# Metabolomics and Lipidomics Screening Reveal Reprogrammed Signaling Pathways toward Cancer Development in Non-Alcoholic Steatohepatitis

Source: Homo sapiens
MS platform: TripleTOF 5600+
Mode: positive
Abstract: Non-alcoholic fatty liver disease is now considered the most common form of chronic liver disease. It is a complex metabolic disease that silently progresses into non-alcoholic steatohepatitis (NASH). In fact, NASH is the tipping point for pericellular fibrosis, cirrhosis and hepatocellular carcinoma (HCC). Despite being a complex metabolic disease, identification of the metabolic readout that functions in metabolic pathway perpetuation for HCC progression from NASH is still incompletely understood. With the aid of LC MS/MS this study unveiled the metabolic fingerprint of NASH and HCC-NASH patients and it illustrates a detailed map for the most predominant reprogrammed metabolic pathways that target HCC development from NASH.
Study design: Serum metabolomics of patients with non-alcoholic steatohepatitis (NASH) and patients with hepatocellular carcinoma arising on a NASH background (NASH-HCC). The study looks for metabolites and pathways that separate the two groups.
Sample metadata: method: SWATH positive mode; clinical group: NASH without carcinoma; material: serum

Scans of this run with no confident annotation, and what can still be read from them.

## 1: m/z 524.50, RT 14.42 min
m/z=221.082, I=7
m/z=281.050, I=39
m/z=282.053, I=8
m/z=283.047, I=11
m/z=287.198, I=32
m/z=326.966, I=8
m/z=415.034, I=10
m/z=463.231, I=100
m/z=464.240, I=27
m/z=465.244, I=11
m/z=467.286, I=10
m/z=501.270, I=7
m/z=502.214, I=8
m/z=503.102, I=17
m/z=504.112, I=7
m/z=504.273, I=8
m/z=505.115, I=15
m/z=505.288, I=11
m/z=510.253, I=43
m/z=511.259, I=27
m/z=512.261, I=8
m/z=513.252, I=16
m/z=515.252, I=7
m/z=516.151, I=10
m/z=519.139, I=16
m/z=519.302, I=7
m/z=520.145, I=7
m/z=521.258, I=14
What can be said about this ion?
Likely siloxane background ion. A better scan would help confirm this. Estimated probability 0.93.

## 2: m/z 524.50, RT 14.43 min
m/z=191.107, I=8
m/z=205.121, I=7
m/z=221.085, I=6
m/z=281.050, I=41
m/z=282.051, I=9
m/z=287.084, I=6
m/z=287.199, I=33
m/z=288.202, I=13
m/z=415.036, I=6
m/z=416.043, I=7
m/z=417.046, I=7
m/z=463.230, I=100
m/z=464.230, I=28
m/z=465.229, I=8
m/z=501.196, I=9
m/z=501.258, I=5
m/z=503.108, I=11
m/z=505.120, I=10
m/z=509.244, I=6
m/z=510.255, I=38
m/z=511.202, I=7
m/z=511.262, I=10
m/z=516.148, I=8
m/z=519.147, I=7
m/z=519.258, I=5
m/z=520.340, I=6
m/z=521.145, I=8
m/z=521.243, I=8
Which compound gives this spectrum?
Likely siloxane background ion. A better scan would help confirm this. Estimated probability 0.93.

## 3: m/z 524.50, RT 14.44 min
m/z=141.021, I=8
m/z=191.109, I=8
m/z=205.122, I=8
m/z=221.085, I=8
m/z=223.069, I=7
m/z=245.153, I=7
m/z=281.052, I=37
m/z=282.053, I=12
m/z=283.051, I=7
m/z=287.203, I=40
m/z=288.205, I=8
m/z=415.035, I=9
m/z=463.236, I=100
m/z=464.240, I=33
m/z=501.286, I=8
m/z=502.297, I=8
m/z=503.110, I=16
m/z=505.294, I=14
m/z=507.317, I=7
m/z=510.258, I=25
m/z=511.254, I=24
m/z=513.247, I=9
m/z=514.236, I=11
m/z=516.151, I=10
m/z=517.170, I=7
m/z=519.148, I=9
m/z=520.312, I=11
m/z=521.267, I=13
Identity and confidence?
Likely siloxane background ion. A better scan would help confirm this. Estimated probability 0.93.

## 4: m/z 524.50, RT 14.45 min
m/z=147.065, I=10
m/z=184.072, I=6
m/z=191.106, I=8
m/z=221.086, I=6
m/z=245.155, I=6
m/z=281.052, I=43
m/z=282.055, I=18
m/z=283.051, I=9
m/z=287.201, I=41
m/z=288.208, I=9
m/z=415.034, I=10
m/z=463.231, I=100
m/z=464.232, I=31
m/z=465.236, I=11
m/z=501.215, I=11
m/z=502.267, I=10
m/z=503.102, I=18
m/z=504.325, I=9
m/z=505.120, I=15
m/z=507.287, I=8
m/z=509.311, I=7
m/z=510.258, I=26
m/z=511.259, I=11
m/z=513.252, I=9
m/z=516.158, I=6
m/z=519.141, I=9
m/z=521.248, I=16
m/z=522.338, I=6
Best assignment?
Likely siloxane background ion. A better scan would help confirm this. Estimated probability 0.93.

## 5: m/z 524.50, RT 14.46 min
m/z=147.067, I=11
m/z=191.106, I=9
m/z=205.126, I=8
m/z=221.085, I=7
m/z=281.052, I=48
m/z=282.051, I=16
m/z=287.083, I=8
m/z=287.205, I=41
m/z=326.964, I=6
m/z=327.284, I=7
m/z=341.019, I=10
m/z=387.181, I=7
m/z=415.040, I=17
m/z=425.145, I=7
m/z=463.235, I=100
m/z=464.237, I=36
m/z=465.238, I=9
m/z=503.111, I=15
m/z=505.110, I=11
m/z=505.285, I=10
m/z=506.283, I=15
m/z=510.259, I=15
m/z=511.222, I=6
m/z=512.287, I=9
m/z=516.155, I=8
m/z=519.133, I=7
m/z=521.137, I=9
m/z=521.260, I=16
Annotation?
Likely siloxane background ion. A better scan would help confirm this. Estimated probability 0.93.

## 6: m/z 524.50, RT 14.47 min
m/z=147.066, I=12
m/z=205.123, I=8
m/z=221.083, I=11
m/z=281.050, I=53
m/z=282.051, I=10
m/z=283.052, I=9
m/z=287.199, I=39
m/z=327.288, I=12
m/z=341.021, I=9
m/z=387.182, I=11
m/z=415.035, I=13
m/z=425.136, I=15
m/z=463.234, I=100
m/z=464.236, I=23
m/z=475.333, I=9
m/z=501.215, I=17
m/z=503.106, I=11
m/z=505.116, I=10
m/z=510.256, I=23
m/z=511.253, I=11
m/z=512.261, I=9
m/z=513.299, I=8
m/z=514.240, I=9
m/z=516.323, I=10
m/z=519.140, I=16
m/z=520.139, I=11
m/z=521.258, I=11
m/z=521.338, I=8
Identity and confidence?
Likely siloxane background ion. A better scan would help confirm this. Estimated probability 0.93.

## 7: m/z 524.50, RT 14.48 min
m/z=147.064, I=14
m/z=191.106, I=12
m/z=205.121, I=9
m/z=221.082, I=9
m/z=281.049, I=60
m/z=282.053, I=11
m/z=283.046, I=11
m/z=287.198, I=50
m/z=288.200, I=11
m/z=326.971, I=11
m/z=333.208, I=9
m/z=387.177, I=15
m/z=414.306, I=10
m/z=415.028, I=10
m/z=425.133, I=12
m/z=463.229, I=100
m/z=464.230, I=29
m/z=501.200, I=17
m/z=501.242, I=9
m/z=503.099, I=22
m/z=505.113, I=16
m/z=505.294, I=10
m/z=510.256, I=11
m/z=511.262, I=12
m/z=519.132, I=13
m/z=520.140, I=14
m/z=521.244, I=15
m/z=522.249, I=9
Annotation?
Likely siloxane background ion. A better scan would help confirm this. Estimated probability 0.93.

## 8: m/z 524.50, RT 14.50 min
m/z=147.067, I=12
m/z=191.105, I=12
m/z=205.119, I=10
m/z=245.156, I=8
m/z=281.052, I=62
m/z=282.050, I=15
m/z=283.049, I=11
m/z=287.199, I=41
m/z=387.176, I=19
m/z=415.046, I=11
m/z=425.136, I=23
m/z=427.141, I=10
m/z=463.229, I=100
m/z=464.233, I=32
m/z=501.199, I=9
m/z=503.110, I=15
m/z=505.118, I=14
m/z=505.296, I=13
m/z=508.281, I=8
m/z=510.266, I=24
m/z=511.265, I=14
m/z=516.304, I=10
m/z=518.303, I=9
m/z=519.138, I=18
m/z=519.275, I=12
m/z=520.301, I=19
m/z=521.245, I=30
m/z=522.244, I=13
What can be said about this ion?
Likely siloxane background ion. A better scan would help confirm this. Estimated probability 0.93.

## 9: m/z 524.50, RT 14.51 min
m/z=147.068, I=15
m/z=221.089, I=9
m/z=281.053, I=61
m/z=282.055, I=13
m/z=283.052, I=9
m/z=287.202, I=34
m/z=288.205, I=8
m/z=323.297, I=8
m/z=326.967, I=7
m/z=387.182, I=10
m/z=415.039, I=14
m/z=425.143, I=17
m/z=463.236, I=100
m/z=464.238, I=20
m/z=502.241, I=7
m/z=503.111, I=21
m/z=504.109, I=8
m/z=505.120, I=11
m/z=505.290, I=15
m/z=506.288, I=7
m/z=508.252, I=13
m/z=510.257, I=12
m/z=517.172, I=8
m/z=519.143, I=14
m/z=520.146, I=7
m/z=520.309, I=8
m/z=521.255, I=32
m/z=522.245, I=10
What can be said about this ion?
Likely siloxane background ion. A better scan would help confirm this. Estimated probability 0.93.

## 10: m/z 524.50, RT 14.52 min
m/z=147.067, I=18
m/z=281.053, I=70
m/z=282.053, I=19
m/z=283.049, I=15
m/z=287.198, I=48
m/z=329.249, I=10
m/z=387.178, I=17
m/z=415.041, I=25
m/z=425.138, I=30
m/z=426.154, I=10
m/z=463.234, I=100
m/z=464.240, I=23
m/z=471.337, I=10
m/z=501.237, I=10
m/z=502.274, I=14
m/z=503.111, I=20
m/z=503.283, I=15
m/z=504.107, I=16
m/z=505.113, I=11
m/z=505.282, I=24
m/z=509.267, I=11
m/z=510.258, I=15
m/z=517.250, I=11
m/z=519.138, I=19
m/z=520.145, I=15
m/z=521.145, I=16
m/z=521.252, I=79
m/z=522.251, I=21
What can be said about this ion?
Likely siloxane background ion. A better scan would help confirm this. Estimated probability 0.93.

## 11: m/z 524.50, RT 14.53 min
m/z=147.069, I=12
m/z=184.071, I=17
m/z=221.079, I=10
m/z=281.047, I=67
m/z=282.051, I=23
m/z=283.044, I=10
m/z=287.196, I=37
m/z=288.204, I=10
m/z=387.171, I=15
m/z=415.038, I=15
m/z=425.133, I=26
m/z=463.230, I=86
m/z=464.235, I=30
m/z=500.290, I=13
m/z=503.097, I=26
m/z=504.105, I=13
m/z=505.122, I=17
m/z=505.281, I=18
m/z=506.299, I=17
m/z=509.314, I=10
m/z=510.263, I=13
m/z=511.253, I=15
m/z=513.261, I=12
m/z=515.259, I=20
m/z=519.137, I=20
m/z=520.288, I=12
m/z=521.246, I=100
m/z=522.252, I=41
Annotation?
Likely siloxane background ion. A better scan would help confirm this. Estimated probability 0.93.

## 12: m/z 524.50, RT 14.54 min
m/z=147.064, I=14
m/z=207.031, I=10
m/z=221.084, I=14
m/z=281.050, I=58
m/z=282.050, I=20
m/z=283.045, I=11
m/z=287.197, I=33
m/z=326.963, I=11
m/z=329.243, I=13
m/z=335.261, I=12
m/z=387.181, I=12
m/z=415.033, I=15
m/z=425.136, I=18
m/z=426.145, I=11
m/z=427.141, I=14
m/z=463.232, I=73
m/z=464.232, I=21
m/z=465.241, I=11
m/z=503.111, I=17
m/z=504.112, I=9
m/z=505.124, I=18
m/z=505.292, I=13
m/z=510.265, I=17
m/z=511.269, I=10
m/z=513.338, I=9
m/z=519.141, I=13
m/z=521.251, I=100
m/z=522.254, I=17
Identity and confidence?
Likely siloxane background ion. A better scan would help confirm this. Estimated probability 0.93.

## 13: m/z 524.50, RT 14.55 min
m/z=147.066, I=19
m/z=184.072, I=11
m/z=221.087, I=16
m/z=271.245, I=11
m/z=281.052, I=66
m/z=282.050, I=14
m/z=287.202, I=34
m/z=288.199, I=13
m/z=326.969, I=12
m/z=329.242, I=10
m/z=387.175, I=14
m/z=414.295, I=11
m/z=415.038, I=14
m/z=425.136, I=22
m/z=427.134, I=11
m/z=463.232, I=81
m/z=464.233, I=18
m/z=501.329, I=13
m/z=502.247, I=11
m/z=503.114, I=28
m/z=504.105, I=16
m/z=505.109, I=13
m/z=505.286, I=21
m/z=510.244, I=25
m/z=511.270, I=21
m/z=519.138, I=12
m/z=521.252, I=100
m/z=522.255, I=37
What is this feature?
Likely siloxane background ion. A better scan would help confirm this. Estimated probability 0.93.

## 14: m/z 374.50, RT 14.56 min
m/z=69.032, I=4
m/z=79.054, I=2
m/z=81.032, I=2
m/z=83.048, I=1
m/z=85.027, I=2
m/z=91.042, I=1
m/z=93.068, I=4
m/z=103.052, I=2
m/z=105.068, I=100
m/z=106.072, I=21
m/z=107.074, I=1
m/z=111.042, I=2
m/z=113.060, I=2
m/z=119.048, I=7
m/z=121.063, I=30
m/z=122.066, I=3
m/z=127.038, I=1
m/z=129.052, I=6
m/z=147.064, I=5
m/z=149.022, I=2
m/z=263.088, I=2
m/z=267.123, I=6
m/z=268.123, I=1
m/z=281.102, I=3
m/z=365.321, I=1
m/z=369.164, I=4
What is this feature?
Likely siloxane background ion. A better scan would help confirm this. Estimated probability 0.93.

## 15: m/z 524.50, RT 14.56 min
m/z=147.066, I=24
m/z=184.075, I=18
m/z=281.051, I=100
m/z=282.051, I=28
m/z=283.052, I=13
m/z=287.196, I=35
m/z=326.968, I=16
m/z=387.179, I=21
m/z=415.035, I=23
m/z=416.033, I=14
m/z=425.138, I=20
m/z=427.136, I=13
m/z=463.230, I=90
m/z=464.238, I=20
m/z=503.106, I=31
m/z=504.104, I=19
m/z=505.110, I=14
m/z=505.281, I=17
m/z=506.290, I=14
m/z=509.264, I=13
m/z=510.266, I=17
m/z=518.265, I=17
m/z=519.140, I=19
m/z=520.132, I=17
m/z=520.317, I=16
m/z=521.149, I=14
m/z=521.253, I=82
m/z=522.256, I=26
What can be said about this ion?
Likely siloxane background ion. A better scan would help confirm this. Estimated probability 0.93.

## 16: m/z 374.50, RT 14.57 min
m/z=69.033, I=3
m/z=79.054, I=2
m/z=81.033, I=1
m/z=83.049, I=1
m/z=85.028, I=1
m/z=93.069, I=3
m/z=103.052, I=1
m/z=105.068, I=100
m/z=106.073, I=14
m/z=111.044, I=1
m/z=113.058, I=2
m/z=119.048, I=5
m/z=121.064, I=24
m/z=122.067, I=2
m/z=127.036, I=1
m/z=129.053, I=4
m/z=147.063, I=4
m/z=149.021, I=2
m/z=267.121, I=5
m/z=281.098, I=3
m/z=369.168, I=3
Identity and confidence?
Likely siloxane background ion. A better scan would help confirm this. Estimated probability 0.93.

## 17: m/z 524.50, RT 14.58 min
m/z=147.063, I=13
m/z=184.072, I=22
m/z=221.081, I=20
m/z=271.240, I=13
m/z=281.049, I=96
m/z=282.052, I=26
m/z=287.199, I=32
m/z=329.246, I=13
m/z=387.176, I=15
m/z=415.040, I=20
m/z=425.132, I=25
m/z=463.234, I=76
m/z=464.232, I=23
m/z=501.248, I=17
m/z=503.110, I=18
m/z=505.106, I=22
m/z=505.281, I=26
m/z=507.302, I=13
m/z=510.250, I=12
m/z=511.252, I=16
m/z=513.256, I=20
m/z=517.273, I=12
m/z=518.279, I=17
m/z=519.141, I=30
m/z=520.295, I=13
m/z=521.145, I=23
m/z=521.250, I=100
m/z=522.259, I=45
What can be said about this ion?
Likely siloxane background ion. A better scan would help confirm this. Estimated probability 0.93.

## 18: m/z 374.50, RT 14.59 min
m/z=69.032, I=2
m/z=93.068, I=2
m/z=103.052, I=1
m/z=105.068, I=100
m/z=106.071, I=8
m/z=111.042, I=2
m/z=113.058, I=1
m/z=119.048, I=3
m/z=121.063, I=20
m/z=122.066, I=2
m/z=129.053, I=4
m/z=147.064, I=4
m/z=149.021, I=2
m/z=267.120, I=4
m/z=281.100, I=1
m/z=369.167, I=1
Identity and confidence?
Likely siloxane background ion. A better scan would help confirm this. Estimated probability 0.93.

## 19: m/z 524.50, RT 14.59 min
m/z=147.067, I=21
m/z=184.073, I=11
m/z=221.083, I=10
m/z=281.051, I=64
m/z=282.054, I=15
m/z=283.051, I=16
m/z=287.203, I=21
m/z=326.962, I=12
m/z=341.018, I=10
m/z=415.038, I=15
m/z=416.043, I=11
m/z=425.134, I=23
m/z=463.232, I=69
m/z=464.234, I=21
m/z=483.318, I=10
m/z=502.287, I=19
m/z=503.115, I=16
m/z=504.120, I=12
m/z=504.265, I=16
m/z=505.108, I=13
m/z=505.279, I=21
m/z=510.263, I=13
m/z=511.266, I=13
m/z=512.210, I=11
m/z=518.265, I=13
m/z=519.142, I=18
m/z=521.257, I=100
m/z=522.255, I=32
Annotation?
Likely siloxane background ion. A better scan would help confirm this. Estimated probability 0.93.
